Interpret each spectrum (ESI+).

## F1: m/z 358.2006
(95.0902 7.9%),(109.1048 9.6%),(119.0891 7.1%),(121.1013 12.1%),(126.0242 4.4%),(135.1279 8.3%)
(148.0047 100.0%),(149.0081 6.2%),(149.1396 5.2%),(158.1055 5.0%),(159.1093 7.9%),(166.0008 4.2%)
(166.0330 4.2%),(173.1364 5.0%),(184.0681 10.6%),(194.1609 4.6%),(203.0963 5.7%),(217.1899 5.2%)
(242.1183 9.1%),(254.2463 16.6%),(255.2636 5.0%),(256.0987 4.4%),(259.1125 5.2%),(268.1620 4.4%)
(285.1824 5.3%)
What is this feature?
Ion formula probably C16H33NNaO4S+. (p = 0.68). Observed at 331 s.
Annotated peaks: 256.0987 C10H19NNaO3S+; 254.2463 C16H32NO+; 242.1183 C10H21NNaO2S+; 173.1364 C10H21S+; 148.0047 C2H7NNaO3S+; 121.1013 C9H13+; 119.0891 C6H15S+
Ranked candidates for C16H33NO4S [M+Na]+: N-tetradecanoyl-taurine, CCCCCCCCCCCCCC(=O)NCCS(=O)(=O)O, p=0.32; none of these, p=0.68

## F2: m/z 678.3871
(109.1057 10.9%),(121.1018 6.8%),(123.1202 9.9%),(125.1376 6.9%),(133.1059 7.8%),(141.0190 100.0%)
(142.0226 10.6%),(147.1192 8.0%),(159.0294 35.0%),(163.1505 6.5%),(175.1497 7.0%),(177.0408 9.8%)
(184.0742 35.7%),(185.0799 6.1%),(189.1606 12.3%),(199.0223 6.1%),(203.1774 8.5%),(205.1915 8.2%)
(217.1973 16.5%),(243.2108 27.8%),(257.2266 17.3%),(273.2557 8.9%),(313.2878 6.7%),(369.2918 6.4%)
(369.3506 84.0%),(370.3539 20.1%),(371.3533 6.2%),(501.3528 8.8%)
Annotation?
Low-mass fragments fit 141.0190 C6H5O4+, 121.1018 C9H13+. Observed at 337 s.

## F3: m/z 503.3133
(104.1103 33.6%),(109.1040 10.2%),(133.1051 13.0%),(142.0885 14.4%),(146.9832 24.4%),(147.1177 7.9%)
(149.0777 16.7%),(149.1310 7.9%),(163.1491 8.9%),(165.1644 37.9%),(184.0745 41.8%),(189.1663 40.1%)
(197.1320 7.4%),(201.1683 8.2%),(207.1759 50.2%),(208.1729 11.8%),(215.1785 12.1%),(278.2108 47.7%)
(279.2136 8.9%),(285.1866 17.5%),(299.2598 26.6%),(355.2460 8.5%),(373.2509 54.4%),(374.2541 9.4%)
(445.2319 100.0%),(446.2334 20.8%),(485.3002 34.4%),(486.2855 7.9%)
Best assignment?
Low-mass fragments fit 165.1644 C12H21+, 147.1177 C11H15+. Observed at 337 s.

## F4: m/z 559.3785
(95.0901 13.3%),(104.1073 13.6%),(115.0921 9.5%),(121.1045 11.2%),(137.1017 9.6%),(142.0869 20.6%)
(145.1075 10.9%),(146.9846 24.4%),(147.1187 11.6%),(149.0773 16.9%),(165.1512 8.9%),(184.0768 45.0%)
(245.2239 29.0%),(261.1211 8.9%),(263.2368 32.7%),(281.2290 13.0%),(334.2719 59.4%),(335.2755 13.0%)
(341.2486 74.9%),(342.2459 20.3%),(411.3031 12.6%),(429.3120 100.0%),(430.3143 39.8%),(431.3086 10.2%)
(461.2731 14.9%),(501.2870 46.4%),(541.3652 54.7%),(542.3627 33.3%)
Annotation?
Low-mass fragments fit 145.1075 C5H13N4O+, 142.0869 C7H12NO2+, 104.1073 C5H14NO+. Observed at 393 s.

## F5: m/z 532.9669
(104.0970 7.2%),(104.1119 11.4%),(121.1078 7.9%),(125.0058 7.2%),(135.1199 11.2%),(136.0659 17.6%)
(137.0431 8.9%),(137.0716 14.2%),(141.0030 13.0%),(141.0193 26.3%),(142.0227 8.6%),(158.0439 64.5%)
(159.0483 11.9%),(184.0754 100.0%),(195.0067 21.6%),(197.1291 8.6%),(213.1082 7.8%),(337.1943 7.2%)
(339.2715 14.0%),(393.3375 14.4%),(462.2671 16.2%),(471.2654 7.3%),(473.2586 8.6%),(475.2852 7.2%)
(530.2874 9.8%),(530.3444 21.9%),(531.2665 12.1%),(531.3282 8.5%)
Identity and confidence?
No confident match or formula. Observed at 399 s.

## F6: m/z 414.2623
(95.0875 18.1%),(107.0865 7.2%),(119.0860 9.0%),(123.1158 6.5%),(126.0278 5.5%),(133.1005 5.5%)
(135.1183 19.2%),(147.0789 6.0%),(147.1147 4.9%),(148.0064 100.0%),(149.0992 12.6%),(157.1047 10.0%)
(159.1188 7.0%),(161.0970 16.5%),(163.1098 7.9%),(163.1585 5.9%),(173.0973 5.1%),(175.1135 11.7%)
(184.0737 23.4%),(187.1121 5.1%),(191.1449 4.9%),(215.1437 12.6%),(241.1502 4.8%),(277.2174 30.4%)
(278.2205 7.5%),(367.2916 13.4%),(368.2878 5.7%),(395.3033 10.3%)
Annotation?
Low-mass fragments fit 133.1005 C10H13+, 119.0860 C9H11+. Observed at 420 s.

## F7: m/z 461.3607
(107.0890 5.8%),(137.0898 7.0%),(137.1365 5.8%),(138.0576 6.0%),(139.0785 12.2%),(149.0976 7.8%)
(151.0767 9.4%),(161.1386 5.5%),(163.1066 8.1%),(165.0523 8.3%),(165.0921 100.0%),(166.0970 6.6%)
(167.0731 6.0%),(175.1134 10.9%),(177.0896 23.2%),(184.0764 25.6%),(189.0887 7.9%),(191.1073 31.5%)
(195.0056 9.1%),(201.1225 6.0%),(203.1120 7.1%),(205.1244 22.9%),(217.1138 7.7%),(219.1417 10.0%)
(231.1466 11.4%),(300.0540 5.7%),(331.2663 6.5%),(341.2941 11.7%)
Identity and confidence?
Ion formula probably C29H49O4+. The call may need more than this one scan. Observed at 453 s.

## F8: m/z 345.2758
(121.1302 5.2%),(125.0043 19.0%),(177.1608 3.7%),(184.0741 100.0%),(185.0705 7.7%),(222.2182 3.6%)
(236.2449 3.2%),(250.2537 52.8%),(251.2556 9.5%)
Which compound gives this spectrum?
Tentative formulas, best first: C18H37N2O4+ (57% of fragment height). Observed at 505 s.

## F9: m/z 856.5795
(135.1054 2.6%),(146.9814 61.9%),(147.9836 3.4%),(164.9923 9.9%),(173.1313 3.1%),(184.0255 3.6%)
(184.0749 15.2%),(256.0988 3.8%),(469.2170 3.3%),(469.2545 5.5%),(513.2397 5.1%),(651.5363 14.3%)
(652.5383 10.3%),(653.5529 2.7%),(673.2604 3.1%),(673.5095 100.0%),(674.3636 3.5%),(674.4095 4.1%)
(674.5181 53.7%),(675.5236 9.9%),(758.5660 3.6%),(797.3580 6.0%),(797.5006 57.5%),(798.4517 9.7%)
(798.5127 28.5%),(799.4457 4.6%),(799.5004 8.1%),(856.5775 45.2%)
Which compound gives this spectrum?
C48H84NNaO8P+; most likely C48H84NO8P as [M+Na]+. No structure assigned. Class: Glycerophospholipids. (p = 0.86). Observed at 722 s.
Annotated peaks: 856.5775 C48H84NNaO8P+ precursor; 798.5127 C45H76NaO8P+•; 513.2397 C27H39NaO6P+; 164.9923 C2H7NaO5P+; 146.9814 C2H5NaO4P+

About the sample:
Source given for the study: animalia
Acquired on: maXis
Preparation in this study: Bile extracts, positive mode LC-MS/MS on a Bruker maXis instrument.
Material: bile
Method: positive mode LC-MS/MS, maXis
Data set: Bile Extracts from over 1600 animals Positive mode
